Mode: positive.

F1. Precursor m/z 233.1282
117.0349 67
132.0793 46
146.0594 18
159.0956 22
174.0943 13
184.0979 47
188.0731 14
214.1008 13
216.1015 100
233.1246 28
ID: [M+H]+ of C13H16N2O2; a weak lead is Tryptophan ethyl ester, CCOC(=O)C(N)Cc1c[nH]c2ccccc12 or something close to it. A better scan would help confirm this. Eluted at 3.0 min.
Peak assignments: 216.1015 C13H14NO2+ (loss of NH3); 184.0979 C12H12N2+•; 146.0594 C9H8NO+ (loss of C4H9NO); 132.0793 C9H10N+
Candidates for C13H16N2O2 [M+H]+, with the chance of each: Tryptophan ethyl ester, CCOC(=O)C(N)Cc1c[nH]c2ccccc12 18%; not listed 82%

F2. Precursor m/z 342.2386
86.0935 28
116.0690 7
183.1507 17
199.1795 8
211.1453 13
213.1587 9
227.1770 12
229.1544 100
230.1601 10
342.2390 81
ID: [M+H]+ of C17H31N3O4; probably diprotin A, CCC(C)C(N)C(=O)N1CCCC1C(=O)NC(C(=O)O)C(C)CC or a near isomer. Class: Carboxylic acids and derivatives. A better scan would help confirm this. Eluted at 2.9 min.
Peak assignments: 342.2390 C17H32N3O4+ (precursor); 229.1544 C11H21N2O3+; 213.1587 C11H21N2O2+; 199.1795 C11H23N2O+
Candidates for C17H31N3O4 [M+H]+, with the chance of each: diprotin A, CCC(C)C(N)C(=O)N1CCCC1C(=O)NC(C(=O)O)C(C)CC 29%; Leu-Pro-Ile, CCC(C)C(NC(=O)C1CCCN1C(=O)C(N)CC(C)C)C(=O)O 6%; Ile-Pro-Leu, CCC(C)C(N)C(=O)N1CCCC1C(=O)NC(CC(C)C)C(=O)O 3%; Leu-Pro-Leu, CC(C)CC(N)C(=O)N1CCCC1C(=O)NC(CC(C)C)C(=O)O 3%; not listed 59%

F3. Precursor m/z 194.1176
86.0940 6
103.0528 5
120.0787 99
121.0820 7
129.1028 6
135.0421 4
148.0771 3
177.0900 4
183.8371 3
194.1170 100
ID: Ion formula C11H16NO2+; adduct and structure open. A better scan would help confirm this. Eluted at 2.6 min.

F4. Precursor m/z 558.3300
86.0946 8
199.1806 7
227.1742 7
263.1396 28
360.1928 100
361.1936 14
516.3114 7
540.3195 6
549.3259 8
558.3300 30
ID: Ion C29H44N5O6+, likely [M+H]+ of C29H43N5O6; structure open. Class: Polypeptides. A better scan would help confirm this. Eluted at 3.3 min.
Peak assignments: 558.3300 C29H44N5O6+ (precursor); 360.1928 C21H28O5+•; 263.1396 C17H17N3+•; 227.1742 C12H23N2O2+; 199.1806 C11H23N2O+

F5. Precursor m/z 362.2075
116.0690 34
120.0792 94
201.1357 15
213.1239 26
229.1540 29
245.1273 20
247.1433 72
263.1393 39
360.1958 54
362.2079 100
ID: Ion formula C19H28N3O4+; adduct and structure open. A better scan would help confirm this. Eluted at 2.7 min.

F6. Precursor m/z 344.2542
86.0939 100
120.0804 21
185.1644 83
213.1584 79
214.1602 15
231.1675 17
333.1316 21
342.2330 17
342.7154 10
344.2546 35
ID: Ion formula C17H34N3O4+; adduct and structure open. A better scan would help confirm this. Eluted at 3.0 min.

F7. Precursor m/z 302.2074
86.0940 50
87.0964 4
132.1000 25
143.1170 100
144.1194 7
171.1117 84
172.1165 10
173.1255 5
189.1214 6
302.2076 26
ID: Ion C14H28N3O4+, likely [M+H]+ of C14H27N3O4; structure open. A better scan would help confirm this. Eluted at 2.7 min.
Peak assignments: 302.2076 C14H28N3O4+ (precursor); 171.1117 C8H15N2O2+; 143.1170 C7H15N2O+
Candidates for C14H27N3O4 [M+H]+, with the chance of each: Gly-Leu-Ile, CCC(C)C(NC(=O)C(CC(C)C)NC(=O)CN)C(=O)O 6%; Gly-Leu-Leu, CC(C)CC(NC(=O)C(CC(C)C)NC(=O)CN)C(=O)O 5%; CC(C)CC(N)C(=O)NCC(=O)NC(CC(C)C)C(=O)O 4%; Gly-Ile-Leu, CCC(C)C(NC(=O)CN)C(=O)NC(CC(C)C)C(=O)O 4%; Gly-Ile-Ile, CCC(C)C(NC(=O)C(NC(=O)CN)C(C)CC)C(=O)O 4%; not listed 77%

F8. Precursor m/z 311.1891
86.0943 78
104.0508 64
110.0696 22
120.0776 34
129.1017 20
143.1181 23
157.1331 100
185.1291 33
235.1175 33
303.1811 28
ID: Fragments with one fitting formula: 157.1331 C8H17N2O+, 143.1181 C7H15N2O+, 129.1017 C6H13N2O+. Eluted at 2.6 min.

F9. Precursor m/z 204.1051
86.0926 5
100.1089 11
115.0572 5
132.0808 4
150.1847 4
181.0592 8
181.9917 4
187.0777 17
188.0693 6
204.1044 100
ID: Best ion formula, uncertain: C9H18NO2S+. Eluted at 3.0 min.

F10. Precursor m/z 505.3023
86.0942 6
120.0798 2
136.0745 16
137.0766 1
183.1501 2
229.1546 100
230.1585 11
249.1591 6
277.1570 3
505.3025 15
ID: [M+H]+ of C26H40N4O6; a weak lead is CCC(C)C(NC(=O)C1CCCN1C(=O)C(NC(=O)C(N)Cc1ccc(O)cc1)C(C)CC)C(=O)O or something close to it. Class: Polypeptides. Eluted at 3.2 min.
Peak assignments: 505.3025 C26H41N4O6+ (precursor); 249.1591 C14H21N2O2+; 229.1546 C11H21N2O3+; 136.0745 C8H10NO+
Candidates for C26H40N4O6 [M+H]+, with the chance of each: CCC(C)C(NC(=O)C1CCCN1C(=O)C(NC(=O)C(N)Cc1ccc(O)cc1)C(C)CC)C(=O)O 38%; CCC(C)C(NC(=O)C1CCCN1C(=O)C(CC(C)C)NC(=O)C(N)Cc1ccc(O)cc1)C(=O)O (in silico) 3%; CCC(C)C(NC(=O)C(N)Cc1ccc(O)cc1)C(=O)N1CCCC1C(=O)NC(CC(C)C)C(=O)O (in silico) 3%; not listed 56%

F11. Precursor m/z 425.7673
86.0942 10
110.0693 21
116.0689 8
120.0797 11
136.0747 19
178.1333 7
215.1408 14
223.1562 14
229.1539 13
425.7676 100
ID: Fragments with one fitting formula: 120.0797 C8H10N+. Commonly read as 120.0797 (phenylalanine immonium), though other structures fit. Eluted at 2.6 min.

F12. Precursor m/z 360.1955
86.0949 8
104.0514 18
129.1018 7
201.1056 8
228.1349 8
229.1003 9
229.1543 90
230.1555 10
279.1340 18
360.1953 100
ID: Ion C16H30N3O4S+, likely [M+H]+ of C16H29N3O4S; structure open. Eluted at 2.6 min.
Peak assignments: 360.1953 C16H30N3O4S+ (precursor); 229.1543 C11H21N2O3+; 229.1003 C10H17N2O2S+; 201.1056 C9H17N2OS+; 129.1018 C6H13N2O+; 104.0514 C4H10NS+
Candidates for C16H29N3O4S [M+H]+, with the chance of each: Met-Pro-Ile, CCC(C)C(NC(=O)C1CCCN1C(=O)C(N)CCSC)C(=O)O 26%; Met-Pro-Leu, CSCCC(N)C(=O)N1CCCC1C(=O)NC(CC(C)C)C(=O)O 21%; not listed 53%

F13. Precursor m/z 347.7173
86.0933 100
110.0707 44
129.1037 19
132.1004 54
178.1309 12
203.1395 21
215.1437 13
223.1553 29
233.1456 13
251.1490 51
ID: Fragments with one fitting formula: 110.0707 C5H8N3+. Commonly read as 110.0707 (histidine immonium), though other structures fit. Eluted at 3.2 min.

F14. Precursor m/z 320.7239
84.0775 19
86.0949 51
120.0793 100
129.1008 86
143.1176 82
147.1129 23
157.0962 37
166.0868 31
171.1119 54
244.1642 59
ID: Unknown. Eluted at 2.6 min.

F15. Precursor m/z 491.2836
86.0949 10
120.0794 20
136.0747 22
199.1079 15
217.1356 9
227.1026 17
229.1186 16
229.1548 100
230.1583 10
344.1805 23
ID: Best ion formula, uncertain: C25H39N4O6+. Eluted at 2.9 min.
Peak assignments: 344.1805 C15H26N3O6+; 229.1548 C11H21N2O3+; 229.1186 C10H17N2O4+; 227.1026 C10H15N2O4+; 199.1079 C9H15N2O3+; 136.0747 C8H10NO+; 120.0794 C8H10N+

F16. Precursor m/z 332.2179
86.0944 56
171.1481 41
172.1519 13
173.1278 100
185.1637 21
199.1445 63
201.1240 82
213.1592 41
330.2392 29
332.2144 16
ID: Best ion formula, uncertain: C15H30N3O5+. A better scan would help confirm this. Eluted at 2.6 min.

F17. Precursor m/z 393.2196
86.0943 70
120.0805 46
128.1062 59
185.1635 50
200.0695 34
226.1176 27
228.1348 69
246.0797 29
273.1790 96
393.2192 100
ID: Fragments with one fitting formula: 120.0805 C8H10N+. Commonly read as 120.0805 (phenylalanine immonium), though other structures fit. Eluted at 2.9 min.

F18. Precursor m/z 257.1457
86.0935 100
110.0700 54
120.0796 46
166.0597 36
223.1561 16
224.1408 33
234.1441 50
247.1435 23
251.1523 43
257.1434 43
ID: Precursor loses H2S to 223.1561. Fragments with one fitting formula: 110.0700 C5H8N3+. Commonly read as 110.0700 (histidine immonium), though other structures fit. Eluted at 2.6 min.

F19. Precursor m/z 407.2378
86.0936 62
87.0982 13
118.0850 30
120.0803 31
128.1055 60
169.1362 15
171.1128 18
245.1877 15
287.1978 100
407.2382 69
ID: Fragments with one fitting formula: 120.0803 C8H10N+, 118.0850 C5H12NO2+. Commonly read as 120.0803 (phenylalanine immonium), though other structures fit. Eluted at 3.2 min.

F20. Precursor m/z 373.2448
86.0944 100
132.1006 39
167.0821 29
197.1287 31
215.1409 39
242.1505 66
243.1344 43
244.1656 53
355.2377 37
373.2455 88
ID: No annotation. Eluted at 2.7 min.

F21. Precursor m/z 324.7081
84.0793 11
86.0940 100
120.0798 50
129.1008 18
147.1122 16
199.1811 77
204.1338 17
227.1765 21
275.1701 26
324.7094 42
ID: Fragments with one fitting formula: 120.0798 C8H10N+. Commonly read as 120.0798 (phenylalanine immonium), though other structures fit. Eluted at 2.7 min.

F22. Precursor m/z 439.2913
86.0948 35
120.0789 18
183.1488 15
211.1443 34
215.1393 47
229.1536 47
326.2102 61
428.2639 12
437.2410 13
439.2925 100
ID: Ion C22H39N4O5+, likely [M+H]+ of C22H38N4O5; structure open. Eluted at 3.0 min.
Peak assignments: 439.2925 C22H39N4O5+ (precursor); 326.2102 C21H28NO2+; 229.1536 C11H21N2O3+; 211.1443 C11H19N2O2+; 183.1488 C10H19N2O+
Candidates for C22H38N4O5 [M+H]+, with the chance of each: CC(C)CC(N)C(=O)N1CCCC1C(=O)N1CCCC1C(=O)NC(CC(C)C)C(=O)O 8%; CCC(C)C(NC(=O)C1CCCN1C(=O)C1CCCN1C(=O)C(N)CC(C)C)C(=O)O (in silico) 4%; CCC(C)C(N)C(=O)N1CCCC1C(=O)N1CCCC1C(=O)NC(C(=O)O)C(C)CC (in silico) 3%; not listed 85%

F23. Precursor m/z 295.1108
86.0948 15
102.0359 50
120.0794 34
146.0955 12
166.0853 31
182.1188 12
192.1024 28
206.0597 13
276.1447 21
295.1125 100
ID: Fragments with one fitting formula: 146.0955 C10H12N+, 120.0794 C8H10N+. Commonly read as 120.0794 (phenylalanine immonium), though other structures fit. Candidate ion formulas, none certain: C14H19N2O3S+ 0.14. Eluted at 3.1 min.

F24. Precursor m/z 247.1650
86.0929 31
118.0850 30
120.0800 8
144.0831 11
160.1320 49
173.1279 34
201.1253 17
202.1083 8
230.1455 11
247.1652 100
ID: Ion C11H23N2O4+, likely [M+H]+ of C11H22N2O4; structure open. Class: Carboxylic acids and derivatives. Eluted at 2.7 min.
Peak assignments: 247.1652 C11H23N2O4+ (precursor); 173.1279 C8H17N2O2+ (loss of C3H6O2); 160.1320 C8H18NO2+ (loss of C3H5NO2); 120.0800 C8H10N+; 118.0850 C5H12NO2+

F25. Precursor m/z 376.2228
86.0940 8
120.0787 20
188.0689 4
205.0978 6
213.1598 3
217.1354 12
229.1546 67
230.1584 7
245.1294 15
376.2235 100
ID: Ion C20H30N3O4+, likely [M+H]+ of C20H29N3O4; structure open. A better scan would help confirm this. Eluted at 3.1 min.
Peak assignments: 376.2235 C20H30N3O4+ (precursor); 229.1546 C11H21N2O3+; 213.1598 C11H21N2O2+; 188.0689 C11H10NO2+
Candidates for C20H29N3O4 [M+H]+, with the chance of each: Phe-Pro-Ile, CCC(C)C(NC(=O)C1CCCN1C(=O)C(N)Cc1ccccc1)C(=O)O 17%; Leu-Phe-Pro, CC(C)CC(N)C(=O)NC(Cc1ccccc1)C(=O)N1CCCC1C(=O)O 4%; Ile-Phe-Pro, CCC(C)C(N)C(=O)NC(Cc1ccccc1)C(=O)N1CCCC1C(=O)O 3%; not listed 76%

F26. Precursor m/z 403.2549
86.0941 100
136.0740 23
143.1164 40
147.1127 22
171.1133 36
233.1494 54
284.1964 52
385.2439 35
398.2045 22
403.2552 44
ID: Ion C18H35N4O6+, likely [M+H]+ of C18H34N4O6; structure open. Eluted at 2.5 min.
Peak assignments: 403.2552 C18H35N4O6+ (precursor); 385.2439 C18H33N4O5+ (loss of H2O); 284.1964 C14H26N3O3+; 233.1494 C10H21N2O4+; 147.1127 C6H15N2O2+; 143.1164 C7H15N2O+; 136.0740 C6H8N4+•

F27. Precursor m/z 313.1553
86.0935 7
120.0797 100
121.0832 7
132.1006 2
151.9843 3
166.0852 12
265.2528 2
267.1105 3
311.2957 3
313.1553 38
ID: [M+H]+ of C18H20N2O3; a weak lead is Phe-Phe, NC(Cc1ccccc1)C(=O)NC(Cc1ccccc1)C(=O)O or something close to it. Class: Carboxylic acids and derivatives. A better scan would help confirm this. Eluted at 2.9 min.
Peak assignments: 313.1553 C18H21N2O3+ (precursor); 166.0852 C9H12NO2+; 120.0797 C8H10N+
Candidates for C18H20N2O3 [M+H]+, with the chance of each: Phe-Phe, NC(Cc1ccccc1)C(=O)NC(Cc1ccccc1)C(=O)O 52%; not listed 48%

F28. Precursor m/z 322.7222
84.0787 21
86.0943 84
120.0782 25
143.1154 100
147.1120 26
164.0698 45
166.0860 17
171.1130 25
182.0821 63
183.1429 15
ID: Not annotated. Eluted at 2.9 min.

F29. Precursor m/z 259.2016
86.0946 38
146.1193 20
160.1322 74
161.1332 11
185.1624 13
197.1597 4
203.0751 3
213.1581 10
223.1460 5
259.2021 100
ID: Ion C13H27N2O3+, likely [M+H]+ of C13H26N2O3; structure open. Class: Carboxylic acids and derivatives. A better scan would help confirm this. Eluted at 3.2 min.
Peak assignments: 259.2021 C13H27N2O3+ (precursor); 213.1581 C11H21N2O2+ (loss of C2H6O); 160.1322 C8H18NO2+ (loss of C5H9NO)

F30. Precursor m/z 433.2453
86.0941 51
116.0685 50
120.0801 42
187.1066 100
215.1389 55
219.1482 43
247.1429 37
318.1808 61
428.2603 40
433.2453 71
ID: Best ion formula, uncertain: C22H33N4O5+. Eluted at 2.6 min.
Peak assignments: 433.2453 C22H33N4O5+ (precursor); 318.1808 C17H24N3O3+; 247.1429 C14H19N2O2+; 219.1482 C13H19N2O+; 215.1389 C10H19N2O3+; 187.1066 C8H15N2O3+; 120.0801 C8H10N+
Candidates for C22H32N4O5 [M+H]+, with the chance of each: CC(NC(=O)C(NC(=O)C(N)Cc1ccccc1)C(C)C)C(=O)N1CCCC1C(=O)O 32%; not listed 68%

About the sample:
Organism: Mus musculus
Acquired on: maXis
Preparation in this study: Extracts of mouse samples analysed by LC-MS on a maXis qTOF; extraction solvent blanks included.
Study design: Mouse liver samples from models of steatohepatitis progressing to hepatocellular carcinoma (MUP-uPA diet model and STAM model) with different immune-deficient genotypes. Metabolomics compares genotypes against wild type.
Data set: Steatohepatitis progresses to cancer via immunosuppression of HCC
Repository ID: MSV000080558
